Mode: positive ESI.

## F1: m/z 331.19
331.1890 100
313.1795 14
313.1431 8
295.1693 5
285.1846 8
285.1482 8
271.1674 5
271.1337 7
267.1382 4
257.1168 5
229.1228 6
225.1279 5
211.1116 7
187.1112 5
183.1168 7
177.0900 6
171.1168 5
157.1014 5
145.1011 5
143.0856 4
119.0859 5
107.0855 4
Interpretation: Fragments with one fitting formula: 171.1168 C13H15+, 143.0856 C11H11+, 119.0859 C9H11+, 107.0855 C8H11+. Elutes at 459 s.

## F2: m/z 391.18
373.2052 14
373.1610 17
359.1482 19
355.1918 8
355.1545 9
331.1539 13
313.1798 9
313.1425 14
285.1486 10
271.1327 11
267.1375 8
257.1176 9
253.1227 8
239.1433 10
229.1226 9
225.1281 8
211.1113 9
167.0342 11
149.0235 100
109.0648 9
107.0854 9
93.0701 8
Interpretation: Fragments with one fitting formula: 109.0648 C7H9O+, 107.0854 C8H11+, 93.0701 C7H9+. Elutes at 460 s.

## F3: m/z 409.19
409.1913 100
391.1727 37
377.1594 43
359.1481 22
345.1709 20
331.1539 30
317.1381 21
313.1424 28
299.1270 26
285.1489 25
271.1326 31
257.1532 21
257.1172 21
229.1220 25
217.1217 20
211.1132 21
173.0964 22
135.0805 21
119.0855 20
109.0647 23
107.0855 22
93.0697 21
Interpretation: Likely calcium adduct ion: CaC17H36NO5Cl+. Confidence 0.60. Elutes at 461 s.

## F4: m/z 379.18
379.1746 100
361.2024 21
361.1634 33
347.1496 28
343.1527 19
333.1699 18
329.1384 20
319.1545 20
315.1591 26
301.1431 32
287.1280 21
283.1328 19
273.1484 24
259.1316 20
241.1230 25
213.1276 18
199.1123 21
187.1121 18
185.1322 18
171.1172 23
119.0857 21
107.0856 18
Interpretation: Likely calcium adduct ion: CaC16H34NO4Cl+. Confidence 0.55. Elutes at 464 s.

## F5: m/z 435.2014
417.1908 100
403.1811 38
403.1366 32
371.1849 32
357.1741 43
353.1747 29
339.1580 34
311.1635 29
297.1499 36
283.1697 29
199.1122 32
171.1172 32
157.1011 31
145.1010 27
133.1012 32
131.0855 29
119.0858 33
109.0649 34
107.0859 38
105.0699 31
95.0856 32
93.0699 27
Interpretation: Fragments with one fitting formula: 171.1172 C13H15+, 133.1012 C10H13+, 131.0855 C10H11+, 119.0858 C9H11+, 109.0649 C7H9O+, 107.0859 C8H11+, 105.0699 C8H9+, 95.0856 C7H11+, 93.0699 C7H9+. Elutes at 465 s.

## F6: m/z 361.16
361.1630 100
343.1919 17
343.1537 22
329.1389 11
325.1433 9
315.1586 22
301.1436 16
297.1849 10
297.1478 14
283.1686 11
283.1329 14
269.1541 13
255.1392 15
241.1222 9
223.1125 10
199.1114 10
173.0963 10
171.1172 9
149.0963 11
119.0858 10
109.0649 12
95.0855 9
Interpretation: Likely calcium adduct ion: CaC15H31NO4S+. Confidence 0.52. Elutes at 466 s.

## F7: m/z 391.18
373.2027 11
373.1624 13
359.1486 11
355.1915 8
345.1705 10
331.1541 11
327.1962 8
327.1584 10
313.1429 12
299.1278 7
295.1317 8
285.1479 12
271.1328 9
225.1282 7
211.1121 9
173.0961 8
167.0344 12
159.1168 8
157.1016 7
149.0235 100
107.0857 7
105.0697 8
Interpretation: Fragments with one fitting formula: 159.1168 C12H15+, 107.0857 C8H11+, 105.0697 C8H9+. Elutes at 466 s.

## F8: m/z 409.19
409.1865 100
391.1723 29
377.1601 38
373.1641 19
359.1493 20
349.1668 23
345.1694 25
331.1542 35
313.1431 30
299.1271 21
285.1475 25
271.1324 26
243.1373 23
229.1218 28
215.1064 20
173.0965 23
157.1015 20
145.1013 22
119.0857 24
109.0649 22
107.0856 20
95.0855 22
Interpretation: Likely calcium adduct ion: CaC17H36NO5Cl+. Confidence 0.60. Elutes at 467 s.

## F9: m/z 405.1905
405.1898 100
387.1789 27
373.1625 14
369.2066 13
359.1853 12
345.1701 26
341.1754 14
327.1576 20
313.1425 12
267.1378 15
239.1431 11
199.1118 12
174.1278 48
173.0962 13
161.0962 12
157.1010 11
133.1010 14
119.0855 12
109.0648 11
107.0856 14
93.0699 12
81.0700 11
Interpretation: Fragments with one fitting formula: 174.1278 C12H16N+, 133.1010 C10H13+, 119.0855 C9H11+, 109.0648 C7H9O+, 107.0856 C8H11+, 93.0699 C7H9+, 81.0700 C6H9+. Elutes at 467 s.

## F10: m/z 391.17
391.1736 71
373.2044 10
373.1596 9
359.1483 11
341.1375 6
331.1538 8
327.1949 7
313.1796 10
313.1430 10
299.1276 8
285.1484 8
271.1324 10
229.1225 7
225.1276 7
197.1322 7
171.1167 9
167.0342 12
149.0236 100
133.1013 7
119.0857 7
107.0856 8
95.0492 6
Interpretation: Fragments with one fitting formula: 171.1167 C13H15+, 133.1013 C10H13+, 119.0857 C9H11+, 107.0856 C8H11+, 95.0492 C6H7O+. Elutes at 484 s.

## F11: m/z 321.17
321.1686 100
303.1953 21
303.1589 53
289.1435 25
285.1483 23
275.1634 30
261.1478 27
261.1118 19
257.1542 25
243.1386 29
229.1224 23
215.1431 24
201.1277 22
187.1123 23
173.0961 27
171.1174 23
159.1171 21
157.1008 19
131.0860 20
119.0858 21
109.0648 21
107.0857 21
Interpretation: Fragments with one fitting formula: 171.1174 C13H15+, 159.1171 C12H15+, 131.0860 C10H11+, 119.0858 C9H11+, 109.0648 C7H9O+, 107.0857 C8H11+. Elutes at 485 s.

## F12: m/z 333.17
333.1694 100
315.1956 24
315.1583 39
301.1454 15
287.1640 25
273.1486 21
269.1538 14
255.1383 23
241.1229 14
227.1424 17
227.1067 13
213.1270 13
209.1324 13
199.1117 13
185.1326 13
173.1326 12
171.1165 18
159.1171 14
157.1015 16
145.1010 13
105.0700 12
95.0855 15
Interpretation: Fragments with one fitting formula: 173.1326 C13H17+, 171.1165 C13H15+, 159.1171 C12H15+, 105.0700 C8H9+, 95.0855 C7H11+. Elutes at 487 s.

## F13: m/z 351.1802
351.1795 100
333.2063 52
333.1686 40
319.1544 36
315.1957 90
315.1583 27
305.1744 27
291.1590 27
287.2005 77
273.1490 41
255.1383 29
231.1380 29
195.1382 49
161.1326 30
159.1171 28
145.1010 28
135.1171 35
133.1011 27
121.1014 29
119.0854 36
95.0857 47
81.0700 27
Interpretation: Fragments with one fitting formula: 161.1326 C12H17+, 159.1171 C12H15+, 135.1171 C10H15+, 133.1011 C10H13+, 121.1014 C9H13+, 119.0854 C9H11+, 95.0857 C7H11+, 81.0700 C6H9+. Elutes at 488 s.

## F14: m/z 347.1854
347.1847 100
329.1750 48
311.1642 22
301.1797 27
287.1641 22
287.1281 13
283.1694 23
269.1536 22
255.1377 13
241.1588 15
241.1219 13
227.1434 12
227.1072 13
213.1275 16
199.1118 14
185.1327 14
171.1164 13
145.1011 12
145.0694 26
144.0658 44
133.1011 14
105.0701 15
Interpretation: Fragments with one fitting formula: 171.1164 C13H15+, 144.0658 C6H10NO3+, 133.1011 C10H13+, 105.0701 C8H9+. Elutes at 489 s.

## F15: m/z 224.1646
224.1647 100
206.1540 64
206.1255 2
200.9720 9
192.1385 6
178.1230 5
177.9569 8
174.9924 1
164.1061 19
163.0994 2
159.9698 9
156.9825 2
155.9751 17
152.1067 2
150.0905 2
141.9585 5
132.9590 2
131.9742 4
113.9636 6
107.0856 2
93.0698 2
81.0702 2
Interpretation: No annotation. Elutes at 492 s.

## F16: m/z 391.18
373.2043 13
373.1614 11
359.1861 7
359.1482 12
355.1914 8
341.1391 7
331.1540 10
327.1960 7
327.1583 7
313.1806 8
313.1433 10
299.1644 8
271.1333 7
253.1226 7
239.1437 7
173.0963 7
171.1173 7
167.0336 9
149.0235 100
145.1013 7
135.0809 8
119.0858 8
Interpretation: Fragments with one fitting formula: 171.1173 C13H15+, 135.0809 C9H11O+, 119.0858 C9H11+. Elutes at 497 s.

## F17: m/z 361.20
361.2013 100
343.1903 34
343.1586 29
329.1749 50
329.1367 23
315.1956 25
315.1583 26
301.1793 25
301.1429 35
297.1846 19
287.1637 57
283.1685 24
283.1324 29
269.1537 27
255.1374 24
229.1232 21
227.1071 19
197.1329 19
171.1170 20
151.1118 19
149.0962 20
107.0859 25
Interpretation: Fragments with one fitting formula: 171.1170 C13H15+, 151.1118 C10H15O+, 149.0962 C10H13O+, 107.0859 C8H11+. Elutes at 501 s.

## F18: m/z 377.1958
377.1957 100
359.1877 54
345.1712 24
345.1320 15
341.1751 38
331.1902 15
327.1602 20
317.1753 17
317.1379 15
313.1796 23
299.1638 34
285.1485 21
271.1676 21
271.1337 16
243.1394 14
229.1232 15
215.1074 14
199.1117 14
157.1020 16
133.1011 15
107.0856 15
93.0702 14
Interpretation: Fragments with one fitting formula: 133.1011 C10H13+, 107.0856 C8H11+, 93.0702 C7H9+. Elutes at 505 s.

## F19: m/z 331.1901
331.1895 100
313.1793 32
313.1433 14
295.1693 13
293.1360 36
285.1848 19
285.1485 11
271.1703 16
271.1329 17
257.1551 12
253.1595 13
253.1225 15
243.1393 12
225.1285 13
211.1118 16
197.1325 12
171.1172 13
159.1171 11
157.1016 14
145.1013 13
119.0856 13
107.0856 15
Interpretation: Fragments with one fitting formula: 171.1172 C13H15+, 159.1171 C12H15+, 119.0856 C9H11+, 107.0856 C8H11+. Elutes at 508 s.

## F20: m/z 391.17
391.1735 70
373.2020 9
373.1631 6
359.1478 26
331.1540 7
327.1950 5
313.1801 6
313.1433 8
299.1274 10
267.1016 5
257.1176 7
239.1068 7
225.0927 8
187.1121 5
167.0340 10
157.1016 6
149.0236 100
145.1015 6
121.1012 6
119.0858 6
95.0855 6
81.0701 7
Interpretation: Fragments with one fitting formula: 121.1012 C9H13+, 119.0858 C9H11+, 95.0855 C7H11+, 81.0701 C6H9+. Elutes at 511 s.

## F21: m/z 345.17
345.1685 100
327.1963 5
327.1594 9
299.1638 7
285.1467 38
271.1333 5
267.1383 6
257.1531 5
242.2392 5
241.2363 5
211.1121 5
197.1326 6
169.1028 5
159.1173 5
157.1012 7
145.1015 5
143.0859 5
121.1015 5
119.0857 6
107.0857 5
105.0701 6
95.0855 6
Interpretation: Fragments with one fitting formula: 159.1173 C12H15+, 143.0859 C11H11+, 121.1015 C9H13+, 119.0857 C9H11+, 107.0857 C8H11+, 105.0701 C8H9+, 95.0855 C7H11+. Elutes at 512 s.

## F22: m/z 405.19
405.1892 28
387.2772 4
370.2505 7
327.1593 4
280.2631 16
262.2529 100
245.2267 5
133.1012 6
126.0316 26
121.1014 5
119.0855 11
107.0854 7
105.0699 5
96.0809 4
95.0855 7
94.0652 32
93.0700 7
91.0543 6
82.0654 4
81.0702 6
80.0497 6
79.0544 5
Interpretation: Fragments with one fitting formula: 133.1012 C10H13+, 119.0855 C9H11+, 107.0854 C8H11+, 105.0699 C8H9+, 95.0855 C7H11+, 94.0652 C6H8N+, 93.0700 C7H9+, 91.0543 C7H7+, 81.0702 C6H9+, 80.0497 C5H6N+. Elutes at 520 s.

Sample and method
Source given for the study: environmental samples
Mass spectrometer: Q Exactive
Method: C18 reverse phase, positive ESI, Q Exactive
Latitude and longitude as deposited: 34.85 N, 121.44 W
Material: seawater dissolved organic matter
Extract: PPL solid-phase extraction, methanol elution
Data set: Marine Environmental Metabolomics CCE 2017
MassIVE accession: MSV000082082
